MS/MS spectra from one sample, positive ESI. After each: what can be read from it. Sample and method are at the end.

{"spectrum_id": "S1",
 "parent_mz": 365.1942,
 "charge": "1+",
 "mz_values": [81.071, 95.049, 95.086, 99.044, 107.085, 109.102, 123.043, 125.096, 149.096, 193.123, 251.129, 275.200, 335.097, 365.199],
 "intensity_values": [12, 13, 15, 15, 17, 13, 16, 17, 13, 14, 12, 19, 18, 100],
 "ion": ["C6H9+", "C6H7O+", "C7H11+", "C5H7O2+", "C8H11+", "C8H13+", "C7H7O2+", "", "C10H13O+", "C12H17O2+", "C14H19O4+", "C18H27O2+", "", "C20H29O6+ (precursor)"]}
Ion formula probably C20H29O6+. This scan alone may not settle the call. Estimated probability 0.71. tR 3.8 min.

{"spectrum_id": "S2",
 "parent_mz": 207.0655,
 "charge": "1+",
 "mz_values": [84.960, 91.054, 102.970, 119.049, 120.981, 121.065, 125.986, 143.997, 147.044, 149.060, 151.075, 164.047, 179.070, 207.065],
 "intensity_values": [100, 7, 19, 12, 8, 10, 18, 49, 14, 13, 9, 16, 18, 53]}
Ion formula probably C11H11O4+. Some main peaks are unassigned, so the spectrum may be mixed. tR 3.8 min.

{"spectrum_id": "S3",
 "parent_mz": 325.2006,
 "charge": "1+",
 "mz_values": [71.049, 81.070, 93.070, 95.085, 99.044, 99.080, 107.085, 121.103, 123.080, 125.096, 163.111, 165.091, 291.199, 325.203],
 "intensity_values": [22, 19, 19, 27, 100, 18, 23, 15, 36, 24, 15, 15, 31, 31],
 "ion": ["C4H7O+", "C6H9+", "C7H9+", "C7H11+", "C5H7O2+", "C6H11O+", "C8H11+", "", "", "", "C11H15O+", "C10H13O2+", "", "C18H29O5+ (precursor)"]}
Ion C18H29O5+, likely [M+H]+ of C18H28O5; structure open. Estimated probability 0.85. tR 3.8 min.
Ranked candidates for C18H28O5 [M+H]+: Hymeglusin, CC(=CC(=O)O)C=C(C)CC(C)CCCCC1OC(=O)C1CO, p=0.09 | CC12CC3OCCCC3OC1CC1OC3CCCOC3CC1O2, p=0.05 | not listed, p=0.86

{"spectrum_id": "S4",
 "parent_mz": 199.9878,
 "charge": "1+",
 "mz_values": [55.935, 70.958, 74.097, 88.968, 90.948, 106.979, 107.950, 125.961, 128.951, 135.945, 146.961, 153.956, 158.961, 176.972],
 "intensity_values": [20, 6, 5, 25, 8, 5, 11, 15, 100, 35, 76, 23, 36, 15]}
Reads as inorganic or metal-containing ion. Estimated probability 0.80. tR 3.8 min.

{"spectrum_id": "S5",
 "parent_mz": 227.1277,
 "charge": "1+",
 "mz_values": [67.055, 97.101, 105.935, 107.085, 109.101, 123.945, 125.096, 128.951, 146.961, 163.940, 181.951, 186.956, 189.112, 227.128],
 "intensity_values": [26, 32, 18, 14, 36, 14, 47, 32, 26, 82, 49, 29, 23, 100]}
Composition C12H19O4+; not identified further. This scan alone may not settle the call. tR 3.9 min.

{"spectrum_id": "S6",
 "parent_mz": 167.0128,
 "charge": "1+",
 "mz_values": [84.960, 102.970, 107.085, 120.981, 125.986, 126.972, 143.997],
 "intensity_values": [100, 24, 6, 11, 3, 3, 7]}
Reads as inorganic or metal-containing ion. Estimated probability 0.80. tR 3.9 min.

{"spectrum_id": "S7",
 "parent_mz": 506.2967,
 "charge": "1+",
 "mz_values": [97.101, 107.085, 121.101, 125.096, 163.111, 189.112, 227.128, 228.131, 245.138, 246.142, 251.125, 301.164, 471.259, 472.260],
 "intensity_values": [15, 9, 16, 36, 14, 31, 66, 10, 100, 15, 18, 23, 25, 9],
 "ion": ["C7H13+", "C8H11+", "C9H13+", "", "C11H15O+", "C9H17O4+", "C12H19O4+", "", "C12H21O5+", "", "", "C15H25O6+", "C24H39O9+", ""]}
Ion formula probably C24H44NO10+. Estimated probability 0.81. tR 3.9 min.

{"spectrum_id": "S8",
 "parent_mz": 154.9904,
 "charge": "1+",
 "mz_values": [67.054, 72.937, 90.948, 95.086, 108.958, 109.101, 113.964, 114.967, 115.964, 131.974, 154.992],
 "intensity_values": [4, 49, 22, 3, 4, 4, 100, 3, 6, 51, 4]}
Reads as inorganic or metal-containing ion. Estimated probability 0.80. tR 3.9 min.

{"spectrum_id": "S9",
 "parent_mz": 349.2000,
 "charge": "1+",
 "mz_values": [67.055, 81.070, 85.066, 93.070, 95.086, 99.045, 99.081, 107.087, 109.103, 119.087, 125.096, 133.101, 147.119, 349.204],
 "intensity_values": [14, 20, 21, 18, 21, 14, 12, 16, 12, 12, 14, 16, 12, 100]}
Low-mass fragments fit 133.101 C10H13+, 107.087 C8H11+, 99.081 C6H11O+, 99.045 C5H7O2+, 95.086 C7H11+, 93.070 C7H9+, 85.066 C5H9O+, 81.070 C6H9+, 67.055 C5H7+. tR 3.9 min.

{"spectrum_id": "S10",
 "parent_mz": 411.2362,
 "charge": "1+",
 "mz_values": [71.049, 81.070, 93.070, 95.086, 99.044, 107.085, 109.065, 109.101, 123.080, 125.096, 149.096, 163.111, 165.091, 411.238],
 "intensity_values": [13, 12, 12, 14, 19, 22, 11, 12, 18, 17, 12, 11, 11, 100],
 "ion": ["C4H7O+", "C6H9+", "C7H9+", "C7H11+", "C5H7O2+", "C8H11+", "C7H9O+", "C8H13+", "", "", "C10H13O+", "C11H15O+", "C10H13O2+", "C22H35O7+ (precursor)"]}
Composition C22H35O7+; not identified further. This scan alone may not settle the call. Estimated probability 0.94. tR 3.9 min.

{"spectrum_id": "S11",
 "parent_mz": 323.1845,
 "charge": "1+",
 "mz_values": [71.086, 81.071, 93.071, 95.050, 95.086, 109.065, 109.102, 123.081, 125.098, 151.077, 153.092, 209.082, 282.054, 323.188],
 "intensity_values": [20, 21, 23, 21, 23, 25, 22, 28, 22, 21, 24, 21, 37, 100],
 "ion": ["C5H11+", "C6H9+", "C7H9+", "C6H7O+", "C7H11+", "C7H9O+", "C8H13+", "", "", "", "C9H13O2+", "C11H13O4+", "", "C18H27O5+ (precursor)"]}
Ion formula probably C18H27O5+. Estimated probability 0.61. tR 4.0 min.

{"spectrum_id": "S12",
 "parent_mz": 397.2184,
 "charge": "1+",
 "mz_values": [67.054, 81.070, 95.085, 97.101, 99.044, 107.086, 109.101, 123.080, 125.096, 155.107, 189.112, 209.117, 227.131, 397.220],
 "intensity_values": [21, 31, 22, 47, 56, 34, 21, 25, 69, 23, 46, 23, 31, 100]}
Low-mass fragments fit 109.101 C8H13+, 107.086 C8H11+, 97.101 C7H13+, 95.085 C7H11+, 81.070 C6H9+, 67.054 C5H7+. tR 4.0 min.

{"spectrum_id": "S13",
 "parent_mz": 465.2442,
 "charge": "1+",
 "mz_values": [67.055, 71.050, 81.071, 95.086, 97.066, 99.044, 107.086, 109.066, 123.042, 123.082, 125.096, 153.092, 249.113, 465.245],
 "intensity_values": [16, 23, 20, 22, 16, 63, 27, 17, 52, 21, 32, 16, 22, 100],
 "ion": ["C5H7+", "C4H7O+", "C6H9+", "C7H11+", "C6H9O+", "C5H7O2+", "C8H11+", "C7H9O+", "C5H8NaO2+", "", "", "", "C14H17O4+", "C23H38NaO8+ (precursor)"]}
Ion C23H38NaO8+, likely [M+Na]+ of C23H38O8; structure open. This ion alone may not settle the call. Estimated probability 0.70. tR 4.0 min.

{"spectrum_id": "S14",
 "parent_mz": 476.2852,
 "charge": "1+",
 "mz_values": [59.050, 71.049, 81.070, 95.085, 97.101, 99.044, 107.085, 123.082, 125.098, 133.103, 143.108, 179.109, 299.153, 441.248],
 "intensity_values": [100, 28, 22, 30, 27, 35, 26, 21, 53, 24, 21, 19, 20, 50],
 "ion": ["C3H7O+", "C4H7O+", "C6H9+", "C7H11+", "C7H13+", "C5H7O2+", "C8H11+", "", "", "", "", "", "", "C23H37O8+"]}
Ion C23H42NO9+, likely [M+NH4]+ of C23H38O9; structure open. This scan alone may not settle the call. Estimated probability 0.71. tR 4.0 min.

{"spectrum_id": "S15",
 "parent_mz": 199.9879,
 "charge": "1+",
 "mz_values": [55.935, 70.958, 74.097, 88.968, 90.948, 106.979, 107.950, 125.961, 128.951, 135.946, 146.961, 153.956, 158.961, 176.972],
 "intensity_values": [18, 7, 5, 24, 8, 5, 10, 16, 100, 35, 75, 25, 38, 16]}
Reads as inorganic or metal-containing ion. Estimated probability 0.80. tR 4.0 min.

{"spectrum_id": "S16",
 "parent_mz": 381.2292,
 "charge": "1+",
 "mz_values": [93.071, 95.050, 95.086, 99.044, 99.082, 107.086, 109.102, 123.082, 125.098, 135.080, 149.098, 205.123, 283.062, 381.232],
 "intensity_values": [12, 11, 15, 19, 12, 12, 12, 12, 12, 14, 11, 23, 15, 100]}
Low-mass fragments fit 109.102 C8H13+, 107.086 C8H11+, 99.082 C6H11O+, 95.086 C7H11+, 95.050 C6H7O+, 93.071 C7H9+. tR 4.0 min.

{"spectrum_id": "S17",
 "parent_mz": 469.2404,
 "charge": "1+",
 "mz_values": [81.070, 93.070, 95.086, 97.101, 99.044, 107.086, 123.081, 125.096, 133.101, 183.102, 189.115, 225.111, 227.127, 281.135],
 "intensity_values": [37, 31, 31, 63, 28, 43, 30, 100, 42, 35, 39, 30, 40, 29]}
Low-mass fragments fit 133.101 C10H13+, 107.086 C8H11+, 97.101 C7H13+, 95.086 C7H11+, 93.070 C7H9+, 81.070 C6H9+. tR 4.1 min.

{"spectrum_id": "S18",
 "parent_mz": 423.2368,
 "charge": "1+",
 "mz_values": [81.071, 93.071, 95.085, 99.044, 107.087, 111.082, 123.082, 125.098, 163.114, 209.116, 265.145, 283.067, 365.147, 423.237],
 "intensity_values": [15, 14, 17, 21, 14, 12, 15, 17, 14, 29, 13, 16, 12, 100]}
Low-mass fragments fit 111.082 C7H11O+, 107.087 C8H11+, 95.085 C7H11+, 93.071 C7H9+, 81.071 C6H9+. tR 4.1 min.

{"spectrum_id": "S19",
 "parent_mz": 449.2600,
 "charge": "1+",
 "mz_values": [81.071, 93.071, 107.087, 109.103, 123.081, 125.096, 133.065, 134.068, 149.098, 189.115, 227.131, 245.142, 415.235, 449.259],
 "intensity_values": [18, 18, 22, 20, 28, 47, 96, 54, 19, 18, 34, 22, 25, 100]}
Low-mass fragments fit 107.087 C8H11+, 93.071 C7H9+, 81.071 C6H9+. tR 4.1 min.

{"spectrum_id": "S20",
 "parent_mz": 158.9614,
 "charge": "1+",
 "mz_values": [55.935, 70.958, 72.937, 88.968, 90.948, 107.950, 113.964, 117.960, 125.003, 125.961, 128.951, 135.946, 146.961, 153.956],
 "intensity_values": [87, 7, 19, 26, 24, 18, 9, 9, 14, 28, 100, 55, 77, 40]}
Reads as inorganic or metal-containing ion. Estimated probability 0.80. tR 4.2 min.

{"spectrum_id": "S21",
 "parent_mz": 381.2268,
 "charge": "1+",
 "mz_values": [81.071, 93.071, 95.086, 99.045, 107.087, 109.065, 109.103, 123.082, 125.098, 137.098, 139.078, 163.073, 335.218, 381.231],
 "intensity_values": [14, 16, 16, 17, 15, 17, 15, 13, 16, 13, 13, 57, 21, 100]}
Low-mass fragments fit 107.087 C8H11+, 99.045 C5H7O2+, 95.086 C7H11+, 93.071 C7H9+, 81.071 C6H9+. tR 4.2 min.

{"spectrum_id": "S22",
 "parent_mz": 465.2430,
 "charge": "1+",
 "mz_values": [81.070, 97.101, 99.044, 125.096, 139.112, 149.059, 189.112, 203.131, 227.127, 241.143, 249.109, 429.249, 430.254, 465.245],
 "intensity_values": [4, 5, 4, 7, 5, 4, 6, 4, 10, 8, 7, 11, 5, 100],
 "ion": ["C6H9+", "C7H13+", "C5H7O2+", "", "C9H15O+", "C9H9O2+", "C9H17O4+", "", "C12H19O4+", "", "C12H18NaO4+", "", "", "C23H38NaO8+ (precursor)"]}
Ion C23H38NaO8+, likely [M+Na]+ of C23H38O8; structure open. This ion alone may not settle the call. Estimated probability 0.79. tR 4.2 min.

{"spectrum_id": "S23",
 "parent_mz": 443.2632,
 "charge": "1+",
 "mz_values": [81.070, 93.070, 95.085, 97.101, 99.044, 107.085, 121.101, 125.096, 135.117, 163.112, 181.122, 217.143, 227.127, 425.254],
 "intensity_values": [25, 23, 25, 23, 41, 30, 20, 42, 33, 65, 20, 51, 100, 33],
 "ion": ["C6H9+", "C7H9+", "C7H11+", "C7H13+", "C5H7O2+", "C8H11+", "C9H13+", "", "C10H15+", "C11H15O+", "C11H17O2+", "C11H21O4+", "C12H19O4+", "C23H37O7+"]}
Ion formula probably C23H39O8+. Estimated probability 0.56. tR 4.2 min.

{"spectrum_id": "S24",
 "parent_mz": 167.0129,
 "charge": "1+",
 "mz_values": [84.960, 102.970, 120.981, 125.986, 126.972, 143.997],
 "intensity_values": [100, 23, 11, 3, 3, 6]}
Reads as inorganic or metal-containing ion. Estimated probability 0.80. tR 4.2 min.

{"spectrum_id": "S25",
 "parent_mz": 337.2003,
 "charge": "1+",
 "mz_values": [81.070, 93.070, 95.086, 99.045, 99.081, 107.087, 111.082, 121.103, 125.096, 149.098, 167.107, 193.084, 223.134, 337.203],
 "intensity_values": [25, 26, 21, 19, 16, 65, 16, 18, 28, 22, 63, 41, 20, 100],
 "ion": ["C6H9+", "C7H9+", "C7H11+", "C5H7O2+", "C6H11O+", "C8H11+", "C7H11O+", "", "", "", "C10H15O2+", "", "C13H19O3+", "C19H29O5+ (precursor)"]}
Composition C19H29O5+; not identified further. This scan alone may not settle the call. Estimated probability 0.97. tR 4.2 min.

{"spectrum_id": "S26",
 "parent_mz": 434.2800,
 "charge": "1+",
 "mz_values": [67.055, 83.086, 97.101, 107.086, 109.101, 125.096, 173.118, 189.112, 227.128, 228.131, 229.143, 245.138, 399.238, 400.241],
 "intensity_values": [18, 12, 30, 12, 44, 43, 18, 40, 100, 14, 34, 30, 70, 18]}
Low-mass fragments fit 109.101 C8H13+, 107.086 C8H11+, 97.101 C7H13+, 83.086 C6H11+, 67.055 C5H7+. tR 4.3 min.

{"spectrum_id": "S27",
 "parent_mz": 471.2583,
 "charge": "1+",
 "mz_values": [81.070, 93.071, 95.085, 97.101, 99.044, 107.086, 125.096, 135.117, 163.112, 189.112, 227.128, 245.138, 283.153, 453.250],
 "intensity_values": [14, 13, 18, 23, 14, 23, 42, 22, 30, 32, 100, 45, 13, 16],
 "ion": ["C6H9+", "C7H9+", "C7H11+", "C7H13+", "C5H7O2+", "C8H11+", "", "C10H15+", "C11H15O+", "C9H17O4+", "C12H19O4+", "C12H21O5+", "C15H23O5+", "C24H37O8+"]}
Ion C24H39O9+, likely [M+H]+ of C24H38O9; structure open. Estimated probability 0.83. tR 4.3 min.

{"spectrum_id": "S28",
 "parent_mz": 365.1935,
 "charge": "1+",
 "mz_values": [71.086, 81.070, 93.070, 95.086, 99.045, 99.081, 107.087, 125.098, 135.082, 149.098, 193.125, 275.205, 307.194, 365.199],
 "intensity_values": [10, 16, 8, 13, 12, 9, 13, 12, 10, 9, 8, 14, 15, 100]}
Low-mass fragments fit 107.087 C8H11+, 99.081 C6H11O+, 99.045 C5H7O2+, 95.086 C7H11+, 93.070 C7H9+, 81.070 C6H9+, 71.086 C5H11+. tR 4.3 min.

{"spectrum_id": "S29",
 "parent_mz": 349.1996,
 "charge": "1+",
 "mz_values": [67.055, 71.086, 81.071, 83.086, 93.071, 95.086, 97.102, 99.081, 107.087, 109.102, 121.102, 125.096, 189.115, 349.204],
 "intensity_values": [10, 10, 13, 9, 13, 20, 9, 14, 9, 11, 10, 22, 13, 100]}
Low-mass fragments fit 121.102 C9H13+, 109.102 C8H13+, 107.087 C8H11+, 99.081 C6H11O+, 97.102 C7H13+, 95.086 C7H11+, 93.071 C7H9+, 83.086 C6H11+, 81.071 C6H9+, 71.086 C5H11+, 67.055 C5H7+. tR 4.4 min.

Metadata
Sample origin: Homo sapiens
Mass spectrometer: Q Exactive
Study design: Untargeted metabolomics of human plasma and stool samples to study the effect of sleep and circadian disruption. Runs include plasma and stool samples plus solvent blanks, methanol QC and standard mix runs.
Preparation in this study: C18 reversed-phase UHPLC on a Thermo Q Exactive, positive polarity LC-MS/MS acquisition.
Material: feces
Method: C18 RP-UHPLC, positive mode, Q Exactive
Dataset: ONR HumanStudy
